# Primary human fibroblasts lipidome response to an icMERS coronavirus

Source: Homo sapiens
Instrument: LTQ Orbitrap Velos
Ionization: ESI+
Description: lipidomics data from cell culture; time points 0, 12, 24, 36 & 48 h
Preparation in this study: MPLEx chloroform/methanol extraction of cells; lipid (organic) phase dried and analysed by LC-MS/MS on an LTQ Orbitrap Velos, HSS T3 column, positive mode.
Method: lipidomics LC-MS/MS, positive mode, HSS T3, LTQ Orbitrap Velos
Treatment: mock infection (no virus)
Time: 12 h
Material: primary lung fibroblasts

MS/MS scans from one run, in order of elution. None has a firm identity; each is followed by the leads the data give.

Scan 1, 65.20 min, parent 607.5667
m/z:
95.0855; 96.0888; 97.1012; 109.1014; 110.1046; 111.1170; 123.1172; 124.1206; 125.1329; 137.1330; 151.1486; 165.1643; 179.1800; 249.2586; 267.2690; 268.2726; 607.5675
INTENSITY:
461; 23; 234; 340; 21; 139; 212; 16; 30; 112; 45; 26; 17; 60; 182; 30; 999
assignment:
C7H11+; -; C7H13+; C8H13+; -; C8H15+; C9H15+; -; C9H17+; C10H17+; C11H19+; C12H21+; -; C18H33+; C18H35O+; -; C39H75O4+ precursor
What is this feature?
The ion is C39H75O4+. Class: Glycerolipids. Confidence 1.00.

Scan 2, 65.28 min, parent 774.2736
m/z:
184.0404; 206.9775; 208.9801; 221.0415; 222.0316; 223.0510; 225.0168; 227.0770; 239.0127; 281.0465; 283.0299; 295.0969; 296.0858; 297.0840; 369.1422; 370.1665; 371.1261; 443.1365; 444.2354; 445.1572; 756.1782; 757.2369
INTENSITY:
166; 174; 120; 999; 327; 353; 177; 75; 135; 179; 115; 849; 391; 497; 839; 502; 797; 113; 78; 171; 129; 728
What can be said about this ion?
Reads as siloxane background ion. This scan alone may not settle the call. Confidence 0.93.

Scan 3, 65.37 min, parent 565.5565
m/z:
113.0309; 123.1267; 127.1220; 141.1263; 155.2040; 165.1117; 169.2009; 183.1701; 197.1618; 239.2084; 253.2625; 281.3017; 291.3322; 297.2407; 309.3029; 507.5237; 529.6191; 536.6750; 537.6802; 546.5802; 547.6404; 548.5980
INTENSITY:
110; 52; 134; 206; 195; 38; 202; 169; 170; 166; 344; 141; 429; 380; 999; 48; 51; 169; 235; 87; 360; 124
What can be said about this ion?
Ion formula probably C37H73O3+. This ion alone may not settle the call. Some main peaks are unassigned, so the spectrum may be mixed.

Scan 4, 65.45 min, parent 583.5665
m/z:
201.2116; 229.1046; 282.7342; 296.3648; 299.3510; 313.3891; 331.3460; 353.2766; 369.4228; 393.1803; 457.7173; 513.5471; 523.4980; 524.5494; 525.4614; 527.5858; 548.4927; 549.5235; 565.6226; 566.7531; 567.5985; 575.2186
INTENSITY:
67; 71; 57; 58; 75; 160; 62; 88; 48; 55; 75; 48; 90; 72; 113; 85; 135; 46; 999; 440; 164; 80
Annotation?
Ion formula probably C37H75O4+. This scan alone may not settle the call. Some main peaks are unassigned, so the spectrum may be mixed.

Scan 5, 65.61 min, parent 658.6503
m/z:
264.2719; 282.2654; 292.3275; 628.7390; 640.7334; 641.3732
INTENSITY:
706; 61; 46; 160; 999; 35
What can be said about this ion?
The ion is C44H84NO2+. This scan alone may not settle the call. Some main peaks are unassigned, so the spectrum may be mixed.

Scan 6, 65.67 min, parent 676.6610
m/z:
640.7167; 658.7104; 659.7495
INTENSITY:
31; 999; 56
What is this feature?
Ion formula probably C44H86NO3+. This scan alone may not settle the call.

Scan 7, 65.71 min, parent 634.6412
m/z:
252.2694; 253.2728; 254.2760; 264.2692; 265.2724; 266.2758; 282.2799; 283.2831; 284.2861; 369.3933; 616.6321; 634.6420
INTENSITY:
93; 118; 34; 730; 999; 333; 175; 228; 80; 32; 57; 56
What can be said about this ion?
Ion formula probably C42H82NO2+. What was isolated is the M+2 isotope of that ion.

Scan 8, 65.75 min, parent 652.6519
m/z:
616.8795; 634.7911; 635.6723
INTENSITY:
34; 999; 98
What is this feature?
Reads as inorganic or metal-containing ion. Confidence 0.65.

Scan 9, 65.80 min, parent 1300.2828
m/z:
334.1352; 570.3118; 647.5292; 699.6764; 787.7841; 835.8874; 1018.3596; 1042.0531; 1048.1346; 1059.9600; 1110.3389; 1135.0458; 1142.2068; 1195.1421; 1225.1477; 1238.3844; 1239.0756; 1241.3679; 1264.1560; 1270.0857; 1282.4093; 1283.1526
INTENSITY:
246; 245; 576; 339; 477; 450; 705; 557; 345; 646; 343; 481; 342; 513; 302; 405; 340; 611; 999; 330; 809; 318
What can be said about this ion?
Ion formula probably C84H167N2O6+. This ion alone may not settle the call. Some main peaks are unassigned, so the spectrum may be mixed.

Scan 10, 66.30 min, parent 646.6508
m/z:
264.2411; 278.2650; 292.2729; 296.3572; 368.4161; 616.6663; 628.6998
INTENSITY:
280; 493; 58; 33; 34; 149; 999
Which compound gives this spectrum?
The ion is C43H84NO2+. This scan alone may not settle the call. Some main peaks are unassigned, so the spectrum may be mixed.

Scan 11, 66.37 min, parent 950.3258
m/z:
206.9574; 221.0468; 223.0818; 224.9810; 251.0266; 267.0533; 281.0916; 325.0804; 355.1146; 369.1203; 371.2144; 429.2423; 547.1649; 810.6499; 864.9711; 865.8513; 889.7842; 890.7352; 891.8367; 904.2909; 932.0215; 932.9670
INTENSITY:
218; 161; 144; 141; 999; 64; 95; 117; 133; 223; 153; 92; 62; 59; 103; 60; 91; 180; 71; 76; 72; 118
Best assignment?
Reads as siloxane background ion. This scan alone may not settle the call. Confidence 0.93.

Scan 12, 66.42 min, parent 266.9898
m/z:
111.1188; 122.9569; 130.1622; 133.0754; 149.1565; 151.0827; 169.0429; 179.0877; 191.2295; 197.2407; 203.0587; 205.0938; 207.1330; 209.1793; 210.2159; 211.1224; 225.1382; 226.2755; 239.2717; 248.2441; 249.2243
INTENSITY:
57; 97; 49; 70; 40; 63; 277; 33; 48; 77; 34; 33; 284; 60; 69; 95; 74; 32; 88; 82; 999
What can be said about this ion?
Reads as inorganic or metal-containing ion. This scan alone may not settle the call. Confidence 0.78.

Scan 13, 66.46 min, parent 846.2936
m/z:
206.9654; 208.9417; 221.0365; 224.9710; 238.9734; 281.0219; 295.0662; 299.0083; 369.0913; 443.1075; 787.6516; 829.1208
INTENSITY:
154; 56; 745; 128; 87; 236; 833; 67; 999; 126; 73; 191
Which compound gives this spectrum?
Reads as siloxane background ion. This scan alone may not settle the call. Confidence 0.93.

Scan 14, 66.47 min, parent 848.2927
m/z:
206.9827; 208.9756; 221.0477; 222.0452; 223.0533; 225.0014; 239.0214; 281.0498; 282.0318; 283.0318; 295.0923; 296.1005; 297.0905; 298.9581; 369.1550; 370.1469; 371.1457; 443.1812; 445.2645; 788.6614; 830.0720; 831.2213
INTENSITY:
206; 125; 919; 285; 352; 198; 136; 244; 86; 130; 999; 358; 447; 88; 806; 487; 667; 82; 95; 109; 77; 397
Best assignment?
Reads as siloxane background ion. This scan alone may not settle the call. Confidence 0.93.

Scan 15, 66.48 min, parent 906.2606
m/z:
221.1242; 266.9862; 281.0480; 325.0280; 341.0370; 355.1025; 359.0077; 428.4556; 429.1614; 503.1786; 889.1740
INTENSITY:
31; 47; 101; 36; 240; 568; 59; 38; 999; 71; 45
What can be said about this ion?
Reads as siloxane background ion. This scan alone may not settle the call. Confidence 0.93.

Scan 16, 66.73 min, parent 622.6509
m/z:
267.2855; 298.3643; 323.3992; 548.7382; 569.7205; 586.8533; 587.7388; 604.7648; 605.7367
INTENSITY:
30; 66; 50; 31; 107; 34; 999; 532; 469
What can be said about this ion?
The ion is C41H84NO2+. This scan alone may not settle the call. Some main peaks are unassigned, so the spectrum may be mixed.

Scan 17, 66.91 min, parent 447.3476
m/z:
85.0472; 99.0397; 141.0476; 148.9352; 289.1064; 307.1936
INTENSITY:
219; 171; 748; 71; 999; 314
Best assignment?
Ion formula probably C28H47O4+. This scan alone may not settle the call. Some main peaks are unassigned, so the spectrum may be mixed.

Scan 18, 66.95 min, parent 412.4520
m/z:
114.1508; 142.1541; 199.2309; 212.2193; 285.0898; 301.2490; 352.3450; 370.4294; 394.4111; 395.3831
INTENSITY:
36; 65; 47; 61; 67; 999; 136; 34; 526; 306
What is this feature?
The ion is C27H58NO+. This scan alone may not settle the call. Some main peaks are unassigned, so the spectrum may be mixed.

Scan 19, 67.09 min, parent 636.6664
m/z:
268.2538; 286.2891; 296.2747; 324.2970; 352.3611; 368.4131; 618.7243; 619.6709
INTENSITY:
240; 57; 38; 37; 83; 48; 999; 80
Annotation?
The ion is C42H86NO2+. This scan alone may not settle the call. Some main peaks are unassigned, so the spectrum may be mixed.

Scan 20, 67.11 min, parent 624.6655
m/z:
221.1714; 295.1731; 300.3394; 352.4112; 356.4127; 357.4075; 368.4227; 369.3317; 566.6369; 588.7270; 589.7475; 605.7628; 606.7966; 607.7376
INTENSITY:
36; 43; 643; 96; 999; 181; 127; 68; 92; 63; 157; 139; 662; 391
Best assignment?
Reads as inorganic or metal-containing ion. This scan alone may not settle the call. Confidence 0.78.

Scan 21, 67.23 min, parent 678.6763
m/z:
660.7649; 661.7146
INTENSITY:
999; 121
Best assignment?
Ion formula probably C44H88NO3+. This scan alone may not settle the call. Some main peaks are unassigned, so the spectrum may be mixed.

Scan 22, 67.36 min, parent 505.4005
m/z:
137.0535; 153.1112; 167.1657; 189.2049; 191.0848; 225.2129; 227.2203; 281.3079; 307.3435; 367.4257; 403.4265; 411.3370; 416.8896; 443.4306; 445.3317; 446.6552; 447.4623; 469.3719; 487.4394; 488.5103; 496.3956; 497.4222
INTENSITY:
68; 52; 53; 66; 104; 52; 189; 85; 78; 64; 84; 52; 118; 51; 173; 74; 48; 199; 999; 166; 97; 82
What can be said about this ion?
Ion formula probably C30H53N2O4+. This scan alone may not settle the call.
